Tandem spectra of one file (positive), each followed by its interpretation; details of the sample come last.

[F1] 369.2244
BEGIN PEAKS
m/z: 60.0447 | I: 0.04 (C2H6NO+)
m/z: 74.0599 | I: 0.04 (C3H8NO+)
m/z: 84.0810 | I: 0.04 (C5H10N+)
m/z: 95.0488 | I: 0.04 (C6H7O+)
m/z: 111.0799 | I: 0.03 (C7H11O+)
m/z: 116.0704 | I: 0.03 (C5H10NO2+)
m/z: 135.0800 | I: 0.03 (C9H11O+)
m/z: 139.0755 | I: 0.08 (C8H11O2+)
m/z: 195.1383 | I: 0.08 (C12H19O2+)
m/z: 215.0707 | I: 0.07
m/z: 306.2071 | I: 0.05
m/z: 323.1638 | I: 0.07
m/z: 351.2142 | I: 0.13 (C16H27N6O3+)
m/z: 369.2257 | I: 1.00 (precursor)
END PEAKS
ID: [M+H]+ of C16H28N6O4; a weak lead is H-arg-pro-pro-oh sulfate salt, NC(N)=NCCCC(N)C(=O)N1CCCC1C(=O)N1CCCC1C(=O)O or something close to it. Likely class: Polypeptides. This scan alone may not settle the call. Retention time: 3.1 min.
Candidates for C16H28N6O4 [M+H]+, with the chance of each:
  68% H-arg-pro-pro-oh sulfate salt, NC(N)=NCCCC(N)C(=O)N1CCCC1C(=O)N1CCCC1C(=O)O
  32% other

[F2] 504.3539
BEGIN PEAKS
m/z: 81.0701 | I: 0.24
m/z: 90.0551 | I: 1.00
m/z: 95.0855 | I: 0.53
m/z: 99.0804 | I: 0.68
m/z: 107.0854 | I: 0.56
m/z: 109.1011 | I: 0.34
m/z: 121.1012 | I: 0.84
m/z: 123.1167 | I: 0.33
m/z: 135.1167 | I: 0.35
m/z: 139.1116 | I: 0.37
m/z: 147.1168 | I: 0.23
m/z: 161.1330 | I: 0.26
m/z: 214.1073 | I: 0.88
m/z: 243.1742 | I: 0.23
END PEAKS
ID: Fragments with one fitting formula: 147.1168 C11H15+, 139.1116 C9H15O+, 135.1167 C10H15+, 123.1167 C9H15+, 109.1011 C8H13+, 107.0854 C8H11+, 99.0804 C6H11O+, 95.0855 C7H11+, 90.0551 C3H8NO2+, 81.0701 C6H9+. Ranked ion formulas (unconfirmed): C26H50NO8+ (score 0.18, explains 92%). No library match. Retention time: 3.8 min.

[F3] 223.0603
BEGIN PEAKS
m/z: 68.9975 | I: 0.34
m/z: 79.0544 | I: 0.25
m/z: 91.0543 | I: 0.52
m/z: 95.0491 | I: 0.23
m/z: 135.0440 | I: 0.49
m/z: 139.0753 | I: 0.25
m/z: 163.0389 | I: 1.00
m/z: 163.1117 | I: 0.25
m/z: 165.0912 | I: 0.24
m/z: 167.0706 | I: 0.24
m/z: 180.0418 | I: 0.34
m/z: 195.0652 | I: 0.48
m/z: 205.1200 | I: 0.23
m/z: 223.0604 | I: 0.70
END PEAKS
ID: Precursor loses CO to 195.0652, C2H4O2 to 163.0389. Fragments with one fitting formula: 167.0706 C9H11O3+, 95.0491 C6H7O+, 91.0543 C7H7+, 79.0544 C6H7+. Commonly read as 91.0543 (benzyl or tropylium), though other structures fit. No confident formula. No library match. Retention time: 3.3 min.

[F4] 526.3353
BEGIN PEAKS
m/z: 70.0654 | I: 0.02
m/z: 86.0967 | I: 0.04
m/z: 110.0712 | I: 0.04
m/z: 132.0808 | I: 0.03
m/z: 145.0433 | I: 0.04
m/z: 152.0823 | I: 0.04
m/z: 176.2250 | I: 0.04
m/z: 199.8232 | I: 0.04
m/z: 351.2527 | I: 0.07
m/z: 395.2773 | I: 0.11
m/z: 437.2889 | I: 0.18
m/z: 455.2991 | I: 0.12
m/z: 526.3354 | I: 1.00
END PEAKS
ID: Fragments with one fitting formula: 132.0808 C9H10N+, 110.0712 C5H8N3+, 86.0967 C5H12N+, 70.0654 C4H8N+. Commonly read as 110.0712 (histidine immonium), 86.0967 (leucine or isoleucine immonium), though other structures fit. No confident formula. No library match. Retention time: 3.8 min.

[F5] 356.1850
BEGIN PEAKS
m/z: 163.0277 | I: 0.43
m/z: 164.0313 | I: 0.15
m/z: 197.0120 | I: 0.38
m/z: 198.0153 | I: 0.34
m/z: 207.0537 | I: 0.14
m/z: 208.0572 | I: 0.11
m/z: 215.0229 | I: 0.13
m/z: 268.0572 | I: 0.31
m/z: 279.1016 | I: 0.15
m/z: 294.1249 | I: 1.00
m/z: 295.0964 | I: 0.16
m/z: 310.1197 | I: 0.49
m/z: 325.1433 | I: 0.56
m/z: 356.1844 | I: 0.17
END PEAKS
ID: Ion formula C21H26NO4+; adduct and structure open. Retention time: 3.4 min.

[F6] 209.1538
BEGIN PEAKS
m/z: 93.0699 | I: 0.39 (C7H9+)
m/z: 99.0441 | I: 0.44 (C5H7O2+)
m/z: 105.0699 | I: 0.34 (C8H9+)
m/z: 107.0854 | I: 0.44 (C8H11+)
m/z: 109.0648 | I: 0.64 (C7H9O+)
m/z: 121.1011 | I: 0.36
m/z: 123.0804 | I: 0.41 (C8H11O+)
m/z: 133.1011 | I: 0.47 (C10H13+)
m/z: 145.1012 | I: 0.76 (C11H13+)
m/z: 151.1118 | I: 0.69 (C10H15O+)
m/z: 163.1117 | I: 0.75 (C11H15O+)
m/z: 191.1067 | I: 1.00
m/z: 191.1429 | I: 0.40 (C13H19O+)
m/z: 209.1536 | I: 0.57 (precursor)
END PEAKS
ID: C13H21O2+; most likely C13H20O2 as [M+H]+. No structure assigned. Retention time: 3.5 min.

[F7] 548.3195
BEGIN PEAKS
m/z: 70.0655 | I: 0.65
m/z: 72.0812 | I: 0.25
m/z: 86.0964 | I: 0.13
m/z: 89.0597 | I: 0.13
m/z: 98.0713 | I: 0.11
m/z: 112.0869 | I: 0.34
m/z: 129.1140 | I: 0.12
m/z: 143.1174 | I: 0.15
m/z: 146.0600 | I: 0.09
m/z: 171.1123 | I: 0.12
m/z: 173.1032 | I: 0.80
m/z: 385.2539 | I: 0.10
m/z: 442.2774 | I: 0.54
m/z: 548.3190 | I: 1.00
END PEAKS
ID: Fragments with one fitting formula: 173.1032 C6H13N4O2+, 171.1123 C8H15N2O2+, 143.1174 C7H15N2O+, 112.0869 C5H10N3+, 98.0713 C4H8N3+, 89.0597 C4H9O2+, 86.0964 C5H12N+, 72.0812 C4H10N+, 70.0655 C4H8N+. Commonly read as 89.0597 (polyethylene glycol unit), 86.0964 (leucine or isoleucine immonium), 70.0655 (proline immonium), though other structures fit. No confident formula. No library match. Retention time: 3.3 min.

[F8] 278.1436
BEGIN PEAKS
m/z: 69.0702 | I: 0.13 (C5H9+)
m/z: 119.0855 | I: 0.07 (C9H11+)
m/z: 162.0773 | I: 0.03
m/z: 210.0808 | I: 1.00 (C8H12N5S+)
m/z: 278.1432 | I: 0.85 (precursor)
END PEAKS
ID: C13H20N5S+; most likely C13H19N5S as [M+H]+. No structure assigned. Retention time: 3.6 min.

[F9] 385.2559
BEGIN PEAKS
m/z: 70.0654 | I: 0.25 (C4H8N+)
m/z: 72.0811 | I: 0.07 (C4H10N+)
m/z: 86.0965 | I: 0.13 (C5H12N+)
m/z: 98.0715 | I: 0.03 (C4H8N3+)
m/z: 112.0868 | I: 0.11 (C5H10N3+)
m/z: 127.0981 | I: 0.03 (C5H11N4+)
m/z: 129.1136 | I: 0.04 (C5H13N4+)
m/z: 147.0436 | I: 0.04 (C9H7O2+)
m/z: 148.0478 | I: 0.04
m/z: 173.1034 | I: 0.33 (C6H13N4O2+)
m/z: 185.1642 | I: 0.05 (C10H21N2O+)
m/z: 272.1716 | I: 0.04 (C11H22N5O3+)
m/z: 306.2298 | I: 0.03
m/z: 385.2574 | I: 1.00 (precursor)
END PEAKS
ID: C17H33N6O4+; most likely C17H32N6O4 as [M+H]+. No structure assigned. This scan alone may not settle the call. Retention time: 3.3 min.

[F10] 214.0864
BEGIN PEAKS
m/z: 55.0547 | I: 0.16 (C4H7+)
m/z: 60.0561 | I: 0.07
m/z: 86.0967 | I: 0.07
m/z: 115.0544 | I: 0.07 (C9H7+)
m/z: 128.0619 | I: 0.21 (C10H8+•)
m/z: 143.0732 | I: 0.11 (C10H9N+•)
m/z: 143.0850 | I: 0.07 (C11H11+)
m/z: 154.1587 | I: 0.19
m/z: 158.0602 | I: 0.10 (C10H8NO+)
m/z: 158.0961 | I: 0.07 (C11H12N+)
m/z: 168.0807 | I: 0.06 (C12H10N+)
m/z: 186.0903 | I: 0.15 (C12H12NO+)
m/z: 196.1332 | I: 0.07
m/z: 214.0868 | I: 1.00 (precursor)
END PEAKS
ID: Tentative composition C13H12NO2+. Retention time: 3.1 min.

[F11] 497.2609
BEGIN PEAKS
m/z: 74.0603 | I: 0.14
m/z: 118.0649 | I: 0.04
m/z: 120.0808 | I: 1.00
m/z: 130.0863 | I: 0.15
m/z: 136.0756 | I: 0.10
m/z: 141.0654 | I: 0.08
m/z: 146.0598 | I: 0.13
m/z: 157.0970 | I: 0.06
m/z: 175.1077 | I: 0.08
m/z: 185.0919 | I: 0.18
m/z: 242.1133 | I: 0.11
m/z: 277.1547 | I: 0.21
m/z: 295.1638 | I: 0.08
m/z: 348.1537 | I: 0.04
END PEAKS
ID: Fragments with one fitting formula: 157.0970 C7H13N2O2+, 141.0654 C6H9N2O2+, 136.0756 C8H10NO+, 130.0863 C6H12NO2+, 120.0808 C8H10N+, 74.0603 C3H8NO+. Commonly read as 120.0808 (phenylalanine immonium), though other structures fit. No confident formula. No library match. Retention time: 3.1 min.

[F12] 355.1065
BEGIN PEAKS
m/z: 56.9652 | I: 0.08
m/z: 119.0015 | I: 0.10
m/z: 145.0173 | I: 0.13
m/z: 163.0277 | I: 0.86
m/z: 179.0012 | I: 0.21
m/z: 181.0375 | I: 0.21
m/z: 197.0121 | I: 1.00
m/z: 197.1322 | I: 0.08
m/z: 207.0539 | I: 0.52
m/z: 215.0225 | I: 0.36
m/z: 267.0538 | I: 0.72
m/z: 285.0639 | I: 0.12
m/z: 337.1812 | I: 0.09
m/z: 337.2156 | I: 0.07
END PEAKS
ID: Likely metal adduct ion. Retention time: 3.5 min.

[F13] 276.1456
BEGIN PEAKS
m/z: 81.0700 | I: 0.03 (C6H9+)
m/z: 88.0394 | I: 0.03 (C3H6NO2+)
m/z: 95.0859 | I: 0.02 (C7H11+)
m/z: 105.0700 | I: 0.19 (C8H9+)
m/z: 176.1430 | I: 0.04
m/z: 178.0609 | I: 0.04 (C8H8N3O2+)
m/z: 192.1011 | I: 0.05 (C11H14NO2+)
m/z: 220.1078 | I: 0.12 (C11H14N3O2+)
m/z: 234.0994 | I: 0.02
m/z: 248.1514 | I: 0.04
m/z: 258.1163 | I: 0.03
m/z: 258.1878 | I: 0.04
m/z: 259.1189 | I: 0.03 (C13H15N4O2+)
m/z: 276.1449 | I: 1.00 (precursor)
END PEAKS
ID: C13H18N5O2+; most likely C13H17N5O2 as [M+H]+. No structure assigned. This scan alone may not settle the call. Retention time: 3.3 min.

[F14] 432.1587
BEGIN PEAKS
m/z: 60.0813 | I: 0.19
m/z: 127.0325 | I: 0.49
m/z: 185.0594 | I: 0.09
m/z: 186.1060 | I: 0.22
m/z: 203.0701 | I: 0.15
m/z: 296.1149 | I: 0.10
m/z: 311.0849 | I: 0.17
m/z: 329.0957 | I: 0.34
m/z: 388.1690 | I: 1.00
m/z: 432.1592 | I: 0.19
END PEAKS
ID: Precursor loses CO2 to 388.1690. Ranked ion formulas (unconfirmed): C21H26N3O5S+ (score 0.83, explains 84%). Top candidate: [M+H]+ of C21H25N3O5S. If C21H26N3O5S+: fragment formulas: 388.1690 C20H26N3O3S+, 329.0957 C17H17N2O3S+, 311.0849 C17H15N2O2S+, 203.0701 C12H11O3+, 186.1060 C8H16N3S+, 127.0325 C5H7N2S+, 60.0813 C3H10N+. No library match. Retention time: 3.0 min.

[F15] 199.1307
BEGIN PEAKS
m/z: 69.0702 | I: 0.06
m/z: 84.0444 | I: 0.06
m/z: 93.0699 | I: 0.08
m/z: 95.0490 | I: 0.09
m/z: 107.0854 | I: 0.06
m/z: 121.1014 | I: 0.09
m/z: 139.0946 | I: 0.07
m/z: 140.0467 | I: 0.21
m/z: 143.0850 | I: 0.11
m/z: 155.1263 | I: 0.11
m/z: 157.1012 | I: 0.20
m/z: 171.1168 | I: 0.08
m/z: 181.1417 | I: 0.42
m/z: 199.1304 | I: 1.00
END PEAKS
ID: No confident formula. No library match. Retention time: 3.4 min.

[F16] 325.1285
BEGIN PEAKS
m/z: 81.0337 | I: 0.06 (C5H5O+)
m/z: 99.0441 | I: 0.04 (C5H7O2+)
m/z: 107.0490 | I: 0.08 (C7H7O+)
m/z: 109.0647 | I: 0.03
m/z: 167.0702 | I: 0.17 (C9H11O3+)
m/z: 181.0494 | I: 1.00 (C9H9O4+)
m/z: 233.0811 | I: 0.05 (C13H13O4+)
m/z: 261.1117 | I: 0.04
m/z: 289.1061 | I: 0.04
m/z: 307.1524 | I: 0.03
END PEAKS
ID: Tentative composition C16H21O7+. Retention time: 3.0 min.

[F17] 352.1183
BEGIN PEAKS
m/z: 96.0442 | I: 0.02 (C5H6NO+)
m/z: 149.0597 | I: 0.01 (C9H9O2+)
m/z: 174.0917 | I: 0.02 (C11H12NO+)
m/z: 249.1065 | I: 0.02
m/z: 272.2014 | I: 0.01
m/z: 290.2100 | I: 0.03
m/z: 308.0918 | I: 0.05 (C18H14NO4+)
m/z: 322.0717 | I: 0.10 (C18H12NO5+)
m/z: 334.1117 | I: 0.02
m/z: 334.1692 | I: 0.01
m/z: 334.2031 | I: 0.03
m/z: 336.0892 | I: 0.03
m/z: 337.0949 | I: 0.11 (C19H15NO5+•)
m/z: 352.1183 | I: 1.00 (precursor)
END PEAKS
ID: Tentative composition C20H18NO5+. Retention time: 3.5 min.

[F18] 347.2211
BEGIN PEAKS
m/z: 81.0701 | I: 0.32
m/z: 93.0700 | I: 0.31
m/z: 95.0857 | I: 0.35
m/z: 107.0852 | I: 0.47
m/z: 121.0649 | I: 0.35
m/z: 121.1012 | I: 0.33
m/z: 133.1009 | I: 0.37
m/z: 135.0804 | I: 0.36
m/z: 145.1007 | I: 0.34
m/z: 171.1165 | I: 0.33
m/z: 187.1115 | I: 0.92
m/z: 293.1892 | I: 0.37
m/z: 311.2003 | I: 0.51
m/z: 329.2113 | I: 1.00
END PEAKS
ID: Precursor loses H2O to 329.2113, 2 H2O to 311.2003, 3 H2O to 293.1892. Fragments with one fitting formula: 171.1165 C13H15+, 145.1007 C11H13+, 135.0804 C9H11O+, 133.1009 C10H13+, 121.0649 C8H9O+, 107.0852 C8H11+, 95.0857 C7H11+, 93.0700 C7H9+, 81.0701 C6H9+. No confident formula. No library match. Retention time: 3.6 min.

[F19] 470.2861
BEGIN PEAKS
m/z: 84.0808 | I: 0.59 (C5H10N+)
m/z: 86.0965 | I: 1.00 (C5H12N+)
m/z: 197.1647 | I: 0.07 (C11H21N2O+)
m/z: 198.1120 | I: 0.09 (C10H16NO3+)
m/z: 216.1231 | I: 0.50 (C10H18NO4+)
m/z: 225.1588 | I: 0.03
m/z: 226.1076 | I: 0.07 (C11H16NO4+)
m/z: 244.1177 | I: 0.50 (C11H18NO5+)
m/z: 272.1127 | I: 0.04
m/z: 311.1961 | I: 0.26 (C16H27N2O4+)
m/z: 339.1916 | I: 0.25 (C17H27N2O5+)
m/z: 357.2029 | I: 0.05 (C17H29N2O6+)
m/z: 452.2770 | I: 0.10
m/z: 470.2880 | I: 0.13 (precursor)
END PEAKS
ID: Tentative composition C23H40N3O7+. Retention time: 3.2 min.

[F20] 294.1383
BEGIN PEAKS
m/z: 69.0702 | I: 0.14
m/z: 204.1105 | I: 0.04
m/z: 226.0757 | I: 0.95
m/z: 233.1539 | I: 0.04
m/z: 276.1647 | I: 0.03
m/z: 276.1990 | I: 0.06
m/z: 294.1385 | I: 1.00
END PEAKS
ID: Precursor loses C5H8 to 226.0757. Fragments with one fitting formula: 69.0702 C5H9+. No confident formula. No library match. Retention time: 3.6 min.

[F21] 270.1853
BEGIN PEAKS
m/z: 86.0967 | I: 0.08 (C5H12N+)
m/z: 93.0699 | I: 0.09 (C7H9+)
m/z: 114.0551 | I: 0.11
m/z: 116.0343 | I: 0.09
m/z: 121.0648 | I: 1.00 (C8H9O+)
m/z: 150.1278 | I: 0.56 (C10H16N+)
m/z: 155.1304 | I: 0.04
m/z: 170.1173 | I: 0.04
m/z: 172.0965 | I: 0.04
m/z: 210.1351 | I: 0.04
m/z: 224.1640 | I: 0.04
m/z: 224.2009 | I: 0.07
m/z: 252.1604 | I: 0.11
m/z: 270.1852 | I: 0.62 (precursor)
END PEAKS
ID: C18H24NO+; most likely C18H23NO as [M+H]+. No structure assigned. Retention time: 3.5 min.
Candidates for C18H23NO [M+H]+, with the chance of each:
  43% 4-[2-(4-phenylbutylamino)ethyl]phenol, Oc1ccc(CCNCCCCc2ccccc2)cc1
  57% other

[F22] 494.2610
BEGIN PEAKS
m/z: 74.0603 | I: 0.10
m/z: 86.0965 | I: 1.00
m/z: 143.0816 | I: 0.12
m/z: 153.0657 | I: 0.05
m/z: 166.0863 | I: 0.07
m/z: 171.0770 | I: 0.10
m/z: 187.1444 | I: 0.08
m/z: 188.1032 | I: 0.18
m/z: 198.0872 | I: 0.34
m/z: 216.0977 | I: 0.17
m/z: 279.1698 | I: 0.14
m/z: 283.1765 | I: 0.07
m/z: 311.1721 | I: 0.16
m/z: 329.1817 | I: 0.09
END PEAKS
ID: Fragments with one fitting formula: 166.0863 C9H12NO2+, 153.0657 C7H9N2O2+, 143.0816 C6H11N2O2+, 86.0965 C5H12N+, 74.0603 C3H8NO+. Commonly read as 86.0965 (leucine or isoleucine immonium), though other structures fit. Ranked ion formulas (unconfirmed): C23H36N5O7+ (score 0.12, explains 92%). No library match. Retention time: 3.3 min.

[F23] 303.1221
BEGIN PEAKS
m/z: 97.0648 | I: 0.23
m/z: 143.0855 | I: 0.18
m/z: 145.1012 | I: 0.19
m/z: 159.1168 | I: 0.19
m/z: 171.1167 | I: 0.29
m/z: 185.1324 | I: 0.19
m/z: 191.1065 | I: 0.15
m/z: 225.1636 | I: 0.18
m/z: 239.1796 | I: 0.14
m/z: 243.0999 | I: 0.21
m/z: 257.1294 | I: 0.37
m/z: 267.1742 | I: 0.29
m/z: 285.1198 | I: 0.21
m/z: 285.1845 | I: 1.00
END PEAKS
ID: Tentative composition C17H19O5+. This scan alone may not settle the call. Retention time: 3.6 min.

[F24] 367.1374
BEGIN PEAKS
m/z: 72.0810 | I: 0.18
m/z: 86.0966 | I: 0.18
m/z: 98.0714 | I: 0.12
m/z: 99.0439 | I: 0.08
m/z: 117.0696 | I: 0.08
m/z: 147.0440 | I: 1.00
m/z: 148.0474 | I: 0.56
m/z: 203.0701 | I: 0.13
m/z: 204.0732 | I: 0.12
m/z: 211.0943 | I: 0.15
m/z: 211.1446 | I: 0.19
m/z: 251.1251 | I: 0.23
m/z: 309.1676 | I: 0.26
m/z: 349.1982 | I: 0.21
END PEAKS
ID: Fragments with one fitting formula: 117.0696 C9H9+, 99.0439 C5H7O2+, 98.0714 C4H8N3+, 86.0966 C5H12N+, 72.0810 C4H10N+. Commonly read as 86.0966 (leucine or isoleucine immonium), though other structures fit. No confident formula. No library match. Retention time: 3.3 min.

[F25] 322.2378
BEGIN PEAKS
m/z: 80.0497 | I: 0.09 (C5H6N+)
m/z: 108.0808 | I: 0.19 (C7H10N+)
m/z: 109.0841 | I: 0.12
m/z: 126.0913 | I: 0.13 (C7H12NO+)
m/z: 127.0947 | I: 0.09
m/z: 150.0913 | I: 0.21 (C9H12NO+)
m/z: 151.0948 | I: 0.19
m/z: 168.1018 | I: 0.24 (C9H14NO2+)
m/z: 169.1054 | I: 0.27
m/z: 178.0861 | I: 0.15 (C10H12NO2+)
m/z: 179.0897 | I: 0.18
m/z: 276.1777 | I: 0.14
m/z: 304.1713 | I: 0.12
m/z: 322.2374 | I: 1.00 (precursor)
END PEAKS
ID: Tentative composition C19H32NO3+. Retention time: 3.7 min.

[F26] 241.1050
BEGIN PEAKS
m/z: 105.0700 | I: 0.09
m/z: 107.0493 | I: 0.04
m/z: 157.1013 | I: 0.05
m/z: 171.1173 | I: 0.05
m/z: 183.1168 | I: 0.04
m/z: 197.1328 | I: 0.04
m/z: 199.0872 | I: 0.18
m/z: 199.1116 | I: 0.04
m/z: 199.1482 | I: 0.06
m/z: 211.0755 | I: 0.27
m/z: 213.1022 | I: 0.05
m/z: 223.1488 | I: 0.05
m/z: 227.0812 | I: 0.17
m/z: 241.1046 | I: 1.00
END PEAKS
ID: Fragments with one fitting formula: 157.1013 C12H13+, 105.0700 C8H9+. No confident formula. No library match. Retention time: 3.3 min.

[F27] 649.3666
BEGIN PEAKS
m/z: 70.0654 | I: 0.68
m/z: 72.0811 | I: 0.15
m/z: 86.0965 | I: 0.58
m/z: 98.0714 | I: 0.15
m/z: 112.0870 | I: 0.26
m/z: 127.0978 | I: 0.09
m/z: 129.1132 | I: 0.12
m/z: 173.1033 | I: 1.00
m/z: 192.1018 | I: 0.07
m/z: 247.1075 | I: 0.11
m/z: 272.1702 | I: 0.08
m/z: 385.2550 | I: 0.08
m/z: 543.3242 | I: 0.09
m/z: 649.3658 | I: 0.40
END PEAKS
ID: Fragments with one fitting formula: 173.1033 C6H13N4O2+, 129.1132 C5H13N4+, 127.0978 C5H11N4+, 112.0870 C5H10N3+, 98.0714 C4H8N3+, 86.0965 C5H12N+, 72.0811 C4H10N+, 70.0654 C4H8N+. Commonly read as 86.0965 (leucine or isoleucine immonium), 70.0654 (proline immonium), though other structures fit. No confident formula. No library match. Retention time: 3.2 min.

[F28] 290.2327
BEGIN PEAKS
m/z: 60.0813 | I: 0.06
m/z: 69.0704 | I: 0.05 (C5H9+)
m/z: 93.0696 | I: 0.05 (C7H9+)
m/z: 109.1011 | I: 0.17 (C8H13+)
m/z: 127.1118 | I: 0.09 (C8H15O+)
m/z: 133.1015 | I: 0.06 (C10H13+)
m/z: 141.1278 | I: 0.07 (C9H17O+)
m/z: 151.1116 | I: 0.07 (C10H15O+)
m/z: 209.1528 | I: 0.06 (C13H21O2+)
m/z: 227.1637 | I: 0.15 (C13H23O3+)
m/z: 257.1521 | I: 0.05
m/z: 272.1297 | I: 0.07
m/z: 275.1640 | I: 0.08
m/z: 290.2337 | I: 1.00 (precursor)
END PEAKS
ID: Tentative composition C15H32NO4+. This scan alone may not settle the call. Retention time: 3.0 min.

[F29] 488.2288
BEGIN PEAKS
m/z: 70.0654 | I: 1.00 (C4H8N+)
m/z: 86.0966 | I: 0.13 (C5H12N+)
m/z: 99.0806 | I: 0.14 (C6H11O+)
m/z: 107.0856 | I: 0.11 (C8H11+)
m/z: 130.0655 | I: 0.33 (C9H8N+)
m/z: 159.0915 | I: 0.51 (C10H11N2+)
m/z: 170.0599 | I: 0.42 (C11H8NO+)
m/z: 188.0712 | I: 0.21 (C11H10NO2+)
m/z: 205.0977 | I: 0.13 (C11H13N2O2+)
m/z: 239.0438 | I: 0.16
m/z: 239.1171 | I: 0.15 (C15H15N2O+)
m/z: 302.1495 | I: 0.56 (C16H20N3O3+)
m/z: 345.1449 | I: 0.25
m/z: 488.2301 | I: 0.14 (precursor)
END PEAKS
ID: [M+H]+ of C27H29N5O4; a weak lead is NC(Cc1c[nH]c2ccccc12)C(=O)N1CCCC1C(=O)NC(Cc1c[nH]c2ccccc12)C(=O)O or something close to it. Retention time: 3.7 min.
Candidates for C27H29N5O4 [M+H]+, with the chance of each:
  69% NC(Cc1c[nH]c2ccccc12)C(=O)N1CCCC1C(=O)NC(Cc1c[nH]c2ccccc12)C(=O)O
  31% other

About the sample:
Source given for the study: environmental samples
Acquired on: Q Exactive
Method: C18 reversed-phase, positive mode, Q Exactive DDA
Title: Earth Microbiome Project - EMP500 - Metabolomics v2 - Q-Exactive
